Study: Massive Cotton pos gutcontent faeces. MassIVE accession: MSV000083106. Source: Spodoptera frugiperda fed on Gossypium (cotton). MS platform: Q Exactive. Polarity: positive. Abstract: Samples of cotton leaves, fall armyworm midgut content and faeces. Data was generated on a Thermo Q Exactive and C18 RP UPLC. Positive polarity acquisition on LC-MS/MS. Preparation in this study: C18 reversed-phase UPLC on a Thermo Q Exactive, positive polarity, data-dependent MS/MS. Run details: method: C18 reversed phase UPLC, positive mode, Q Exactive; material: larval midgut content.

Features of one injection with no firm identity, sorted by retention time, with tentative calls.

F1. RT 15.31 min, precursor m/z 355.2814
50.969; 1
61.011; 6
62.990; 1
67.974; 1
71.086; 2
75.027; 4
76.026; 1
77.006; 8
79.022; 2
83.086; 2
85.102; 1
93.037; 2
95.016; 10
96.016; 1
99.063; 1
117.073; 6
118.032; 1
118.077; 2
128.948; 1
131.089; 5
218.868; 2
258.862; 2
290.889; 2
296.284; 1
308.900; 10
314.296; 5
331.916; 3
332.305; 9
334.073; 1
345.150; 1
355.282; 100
Small ions: 85.102 C6H13+, 83.086 C6H11+, 71.086 C5H11+. Formula: undetermined. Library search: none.

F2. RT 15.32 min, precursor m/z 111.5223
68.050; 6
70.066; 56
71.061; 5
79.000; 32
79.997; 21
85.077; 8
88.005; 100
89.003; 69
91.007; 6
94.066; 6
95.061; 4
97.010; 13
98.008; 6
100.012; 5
Formula: undetermined. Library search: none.

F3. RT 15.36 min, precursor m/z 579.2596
447.218; 8 = C28H31O5+
475.213; 75 = C30H27N4O2+
476.221; 3 = C27H30N3O5+
489.228; 5 = C31H29N4O2+ loss of C3H6O3
533.219; 5 = C32H29N4O4+ loss of C2H6O
535.272; 3 = C33H35N4O3+ loss of CO2
547.234; 4 = C33H31N4O4+ loss of CH4O
548.242; 73 = C33H32N4O4+•
549.251; 14 = C33H33N4O4+ loss of CH2O
564.237; 3
579.261; 100 = C34H35N4O5+ (precursor)
Ion formula probably C34H35N4O5+. Class: Tetrapyrroles and derivatives.
Possible structures for C34H34N4O5 [M+H]+ (probability): 0.31 C=Cc1c(C)c2cc3nc(cc4nc(cc5[nH]c(cc1[nH]2)c(C)c5C1CO1)C(C)=C4CCC(=O)O)C(CCC(=O)O)=C3C; 0.10 C=CC1=C(C)c2cc3[nH]c(cc4nc(cc5[nH]c(cc1n2)c(C)c5C1CO1)C(C)=C4CCC(=O)O)c(CCC(=O)O)c3C; 0.59 something else

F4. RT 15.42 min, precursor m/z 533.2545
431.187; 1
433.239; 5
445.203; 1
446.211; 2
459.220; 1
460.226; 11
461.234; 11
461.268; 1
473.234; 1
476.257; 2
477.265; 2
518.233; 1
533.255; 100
Precursor loses C2H4O2 to 473.234. Candidate ion formulas, none certain: C32H37O7+, score 0.29; C27H42NaO7S+, score 0.15; C33H33N4O3+, score 0.08. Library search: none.

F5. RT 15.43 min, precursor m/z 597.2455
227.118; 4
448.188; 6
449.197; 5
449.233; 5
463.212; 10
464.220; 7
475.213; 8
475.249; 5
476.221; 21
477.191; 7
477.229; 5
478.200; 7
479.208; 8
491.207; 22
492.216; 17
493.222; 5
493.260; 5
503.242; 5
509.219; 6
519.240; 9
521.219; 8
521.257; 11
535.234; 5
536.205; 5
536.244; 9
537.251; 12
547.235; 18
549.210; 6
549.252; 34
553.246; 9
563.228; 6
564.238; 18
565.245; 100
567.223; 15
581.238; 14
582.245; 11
Ion formula probably C34H38NaO8+. Some main peaks are unassigned, so the spectrum may be mixed.

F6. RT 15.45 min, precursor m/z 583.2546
418.212; 13
423.216; 6
449.196; 7
449.232; 10 = C26H31N3O4+•
451.213; 19
463.211; 15 = C26H29N3O5+•
465.228; 12
466.237; 8
475.212; 14 = C29H31O6+
476.220; 11 = C27H30N3O5+
477.228; 34 = C29H33O6+
478.196; 7
478.231; 12
479.207; 15 = C26H29N3O6+•
491.241; 7
492.214; 7 = C27H30N3O6+ loss of C6H5N
493.224; 34 = C30H29N4O3+ loss of C3H6O3
505.221; 10 = C28H31N3O6+•
507.241; 9 = C31H31N4O3+ loss of C2H4O3
509.253; 7
519.239; 19 = C32H31N4O3+ loss of CH2O2 + H2O
523.232; 17
537.211; 15
537.250; 56 = C32H33N4O4+ loss of CH2O2
538.256; 11
547.235; 25 = C33H31N4O4+ loss of 2 H2O
548.240; 7
549.250; 33
550.258; 30
551.225; 31
551.259; 45
555.260; 22 = C32H35N4O5+ loss of CO
565.244; 77 = C33H33N4O5+ loss of H2O
566.251; 85
568.226; 13
583.255; 100 = C33H35N4O6+ (precursor)
Ion formula probably C33H35N4O6+.

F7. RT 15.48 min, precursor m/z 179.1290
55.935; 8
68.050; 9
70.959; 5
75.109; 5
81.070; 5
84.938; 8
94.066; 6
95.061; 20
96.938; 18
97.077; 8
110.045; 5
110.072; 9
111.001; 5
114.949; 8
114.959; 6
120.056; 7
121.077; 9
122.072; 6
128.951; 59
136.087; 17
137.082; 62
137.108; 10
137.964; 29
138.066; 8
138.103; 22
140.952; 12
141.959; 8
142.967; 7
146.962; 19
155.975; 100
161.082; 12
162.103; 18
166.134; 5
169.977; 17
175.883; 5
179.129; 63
The ion is C9H15N4+.

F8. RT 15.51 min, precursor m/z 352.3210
57.071; 12 = C4H9+
59.032; 9
67.055; 21 = C5H7+
69.071; 12 = C5H9+
71.086; 11 = C5H11+
73.047; 11
75.027; 12
81.070; 39 = C6H9+
83.086; 12 = C6H11+
90.056; 5
91.058; 5
93.037; 12
95.086; 46 = C7H11+
97.102; 14 = C7H13+
109.102; 33 = C8H13+
111.117; 6 = C8H15+
121.101; 11 = C9H13+
123.117; 20 = C9H15+
125.096; 4 = C8H13O+
133.101; 5 = C10H13+
135.117; 10 = C10H15+
137.133; 12 = C10H17+
141.127; 11 = C9H17O+
149.133; 4 = C11H17+
151.149; 9 = C11H19+
161.133; 10 = C12H17+
179.144; 4 = C12H19O+
230.283; 5
237.187; 5
249.101; 4
251.272; 4
317.284; 12 = C22H37O+ loss of H2O + NH3
327.924; 5
329.323; 12
335.294; 100
352.322; 17 = C22H42NO2+ (precursor)
The ion is C22H42NO2+. Class: Fatty Acyls.
